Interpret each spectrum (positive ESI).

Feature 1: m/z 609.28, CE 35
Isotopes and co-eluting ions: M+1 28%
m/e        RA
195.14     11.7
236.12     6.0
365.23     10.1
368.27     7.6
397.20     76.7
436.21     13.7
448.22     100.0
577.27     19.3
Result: Tentatively Reserpine, COC(=O)C1C2CC3c4[nH]c5cc(OC)ccc5c4CCN3CC2CC(OC(=O)c2cc(OC)c(OC)c(OC)c2)C1OC (C33H40N2O9, [M+H]+). The call may need more than this one scan. Confidence 0.54. Elutes at 258 s.
Possible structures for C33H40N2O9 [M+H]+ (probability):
- Reserpine, COC(=O)C1C2CC3c4[nH]c5cc(OC)ccc5c4CCN3CC2CC(OC(=O)c2cc(OC)c(OC)c(OC)c2)C1OC, p=0.54
- Methoserpidine, COC(=O)C1C2CC3c4[nH]c5ccc(OC)cc5c4CCN3CC2CC(OC(=O)c2cc(OC)c(OC)c(OC)c2)C1OC, p=0.07
- none of these, p=0.39

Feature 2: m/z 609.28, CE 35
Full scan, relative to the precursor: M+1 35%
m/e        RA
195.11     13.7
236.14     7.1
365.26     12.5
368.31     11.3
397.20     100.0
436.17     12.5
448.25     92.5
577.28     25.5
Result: Tentatively Reserpine, COC(=O)C1C2CC3c4[nH]c5cc(OC)ccc5c4CCN3CC2CC(OC(=O)c2cc(OC)c(OC)c(OC)c2)C1OC (C33H40N2O9, [M+H]+). The call may need more than this one scan. Confidence 0.50. Elutes at 1380 s.
Possible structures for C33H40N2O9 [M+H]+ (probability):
- Reserpine, COC(=O)C1C2CC3c4[nH]c5cc(OC)ccc5c4CCN3CC2CC(OC(=O)c2cc(OC)c(OC)c(OC)c2)C1OC, p=0.50
- Methoserpidine, COC(=O)C1C2CC3c4[nH]c5ccc(OC)cc5c4CCN3CC2CC(OC(=O)c2cc(OC)c(OC)c(OC)c2)C1OC, p=0.07
- none of these, p=0.43

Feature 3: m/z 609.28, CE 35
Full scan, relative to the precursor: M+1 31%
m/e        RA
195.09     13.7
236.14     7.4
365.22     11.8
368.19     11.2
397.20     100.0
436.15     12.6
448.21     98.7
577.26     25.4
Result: Tentatively Reserpine, COC(=O)C1C2CC3c4[nH]c5cc(OC)ccc5c4CCN3CC2CC(OC(=O)c2cc(OC)c(OC)c(OC)c2)C1OC (C33H40N2O9, [M+H]+). The call may need more than this one scan. Confidence 0.50. Elutes at 1480 s.
Possible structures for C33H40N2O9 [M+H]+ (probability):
- Reserpine, COC(=O)C1C2CC3c4[nH]c5cc(OC)ccc5c4CCN3CC2CC(OC(=O)c2cc(OC)c(OC)c(OC)c2)C1OC, p=0.50
- Methoserpidine, COC(=O)C1C2CC3c4[nH]c5ccc(OC)cc5c4CCN3CC2CC(OC(=O)c2cc(OC)c(OC)c(OC)c2)C1OC, p=0.07
- none of these, p=0.43

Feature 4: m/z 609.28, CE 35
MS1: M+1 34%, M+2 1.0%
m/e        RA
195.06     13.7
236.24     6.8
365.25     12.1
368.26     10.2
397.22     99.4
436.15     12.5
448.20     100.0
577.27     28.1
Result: Tentatively Reserpine, COC(=O)C1C2CC3c4[nH]c5cc(OC)ccc5c4CCN3CC2CC(OC(=O)c2cc(OC)c(OC)c(OC)c2)C1OC (C33H40N2O9, [M+H]+). The call may need more than this one scan. Confidence 0.51. Elutes at 2667 s.
Possible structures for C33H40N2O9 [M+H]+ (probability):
- Reserpine, COC(=O)C1C2CC3c4[nH]c5cc(OC)ccc5c4CCN3CC2CC(OC(=O)c2cc(OC)c(OC)c(OC)c2)C1OC, p=0.51
- Methoserpidine, COC(=O)C1C2CC3c4[nH]c5ccc(OC)cc5c4CCN3CC2CC(OC(=O)c2cc(OC)c(OC)c(OC)c2)C1OC, p=0.07
- none of these, p=0.42

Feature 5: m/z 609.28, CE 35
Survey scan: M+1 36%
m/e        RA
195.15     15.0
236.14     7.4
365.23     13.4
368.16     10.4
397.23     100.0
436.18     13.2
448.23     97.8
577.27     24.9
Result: Ion formula probably C33H41N2O9+. The call may need more than this one scan. Confidence 0.72. Elutes at 2766 s.
Possible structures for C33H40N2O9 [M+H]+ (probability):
- Reserpine, COC(=O)C1C2CC3c4[nH]c5cc(OC)ccc5c4CCN3CC2CC(OC(=O)c2cc(OC)c(OC)c(OC)c2)C1OC, p=0.51
- Methoserpidine, COC(=O)C1C2CC3c4[nH]c5ccc(OC)cc5c4CCN3CC2CC(OC(=O)c2cc(OC)c(OC)c(OC)c2)C1OC, p=0.06
- none of these, p=0.43

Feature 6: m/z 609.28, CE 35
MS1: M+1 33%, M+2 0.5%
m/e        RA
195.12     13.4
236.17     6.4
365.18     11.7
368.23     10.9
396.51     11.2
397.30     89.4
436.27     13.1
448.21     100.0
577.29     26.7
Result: Ion formula probably C33H41N2O9+. The call may need more than this one scan. Confidence 0.75. Elutes at 2867 s.
Possible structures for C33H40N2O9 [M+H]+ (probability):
- Reserpine, COC(=O)C1C2CC3c4[nH]c5cc(OC)ccc5c4CCN3CC2CC(OC(=O)c2cc(OC)c(OC)c(OC)c2)C1OC, p=0.57
- Methoserpidine, COC(=O)C1C2CC3c4[nH]c5ccc(OC)cc5c4CCN3CC2CC(OC(=O)c2cc(OC)c(OC)c(OC)c2)C1OC, p=0.07
- none of these, p=0.36

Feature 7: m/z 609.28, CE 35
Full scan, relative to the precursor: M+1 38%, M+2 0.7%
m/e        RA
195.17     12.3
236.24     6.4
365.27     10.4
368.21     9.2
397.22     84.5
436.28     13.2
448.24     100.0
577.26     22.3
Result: Ion formula probably C33H41N2O9+. The call may need more than this one scan. Elutes at 3035 s.

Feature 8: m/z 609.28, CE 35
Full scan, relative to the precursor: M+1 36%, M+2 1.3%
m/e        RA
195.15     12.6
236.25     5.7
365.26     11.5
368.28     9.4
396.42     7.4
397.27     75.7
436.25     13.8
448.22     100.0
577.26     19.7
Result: Tentatively Reserpine, COC(=O)C1C2CC3c4[nH]c5cc(OC)ccc5c4CCN3CC2CC(OC(=O)c2cc(OC)c(OC)c(OC)c2)C1OC (C33H40N2O9, [M+H]+). The call may need more than this one scan. Confidence 0.50. Elutes at 3287 s.
Possible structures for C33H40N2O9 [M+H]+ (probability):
- Reserpine, COC(=O)C1C2CC3c4[nH]c5cc(OC)ccc5c4CCN3CC2CC(OC(=O)c2cc(OC)c(OC)c(OC)c2)C1OC, p=0.50
- Methoserpidine, COC(=O)C1C2CC3c4[nH]c5ccc(OC)cc5c4CCN3CC2CC(OC(=O)c2cc(OC)c(OC)c(OC)c2)C1OC, p=0.07
- none of these, p=0.43

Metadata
Organism listed for the study: Jatropha curcas
Mass spectrometer: LTQ-FT (Thermo Fisher Scientific)
Sample: tissue: leaf; organism: Jatropha curcas; isolate: KDRI2022_MSR1_SSP003
Study: Jatropha curcas leaf metabolite analysis
